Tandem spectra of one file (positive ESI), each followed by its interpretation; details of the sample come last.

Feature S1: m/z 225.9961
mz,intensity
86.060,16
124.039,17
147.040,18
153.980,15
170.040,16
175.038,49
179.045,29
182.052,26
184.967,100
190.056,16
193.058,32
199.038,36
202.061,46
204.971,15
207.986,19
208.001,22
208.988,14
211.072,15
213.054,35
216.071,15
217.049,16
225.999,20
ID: Precursor loses H2O to 207.986. Retention 3.2 min.

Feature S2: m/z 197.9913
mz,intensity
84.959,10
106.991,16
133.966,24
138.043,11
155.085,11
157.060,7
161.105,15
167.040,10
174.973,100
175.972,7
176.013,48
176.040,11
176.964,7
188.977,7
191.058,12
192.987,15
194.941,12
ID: No confident match or formula. Retention 3.4 min.

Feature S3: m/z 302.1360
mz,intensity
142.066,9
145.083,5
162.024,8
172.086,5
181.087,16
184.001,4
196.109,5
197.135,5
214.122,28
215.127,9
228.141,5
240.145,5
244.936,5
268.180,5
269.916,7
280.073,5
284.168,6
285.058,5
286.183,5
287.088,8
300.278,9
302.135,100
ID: Ion formula probably C15H21NNaO4+. Retention 4.5 min.

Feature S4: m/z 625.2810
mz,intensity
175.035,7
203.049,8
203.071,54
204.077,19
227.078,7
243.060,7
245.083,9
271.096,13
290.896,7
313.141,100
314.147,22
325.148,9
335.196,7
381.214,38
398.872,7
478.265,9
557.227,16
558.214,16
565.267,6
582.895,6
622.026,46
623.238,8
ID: Ion formula probably C38H41O8+. This scan alone may not settle the call. Retention 9.6 min.

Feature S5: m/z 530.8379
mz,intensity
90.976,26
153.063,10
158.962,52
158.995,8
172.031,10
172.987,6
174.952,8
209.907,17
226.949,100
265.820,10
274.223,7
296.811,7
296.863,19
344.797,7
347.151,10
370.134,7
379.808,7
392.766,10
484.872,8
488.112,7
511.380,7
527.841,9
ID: Likely inorganic or metal-containing ion. Retention 13.9 min.

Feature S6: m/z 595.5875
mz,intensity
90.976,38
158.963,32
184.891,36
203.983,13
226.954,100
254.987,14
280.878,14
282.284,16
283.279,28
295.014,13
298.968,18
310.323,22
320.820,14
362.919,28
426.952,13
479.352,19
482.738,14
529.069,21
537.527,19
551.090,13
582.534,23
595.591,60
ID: Likely inorganic or metal-containing ion. Retention 14.3 min.

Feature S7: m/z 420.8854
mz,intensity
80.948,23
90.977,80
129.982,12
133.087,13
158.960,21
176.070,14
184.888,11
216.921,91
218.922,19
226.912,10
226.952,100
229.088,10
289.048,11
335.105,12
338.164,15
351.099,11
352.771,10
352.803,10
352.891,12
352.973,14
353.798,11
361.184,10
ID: Likely inorganic or metal-containing ion. Retention 14.5 min.

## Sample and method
Organism: Citrus sinensis
Mass spectrometer: maXis 4G
Preparation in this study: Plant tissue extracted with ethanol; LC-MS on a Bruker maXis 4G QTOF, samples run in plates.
Health: Sick
Material: Leaf
Hlb disease rating: 4
Strain: Parson Brown
Genotype: rootstock: Sour Orange
Project: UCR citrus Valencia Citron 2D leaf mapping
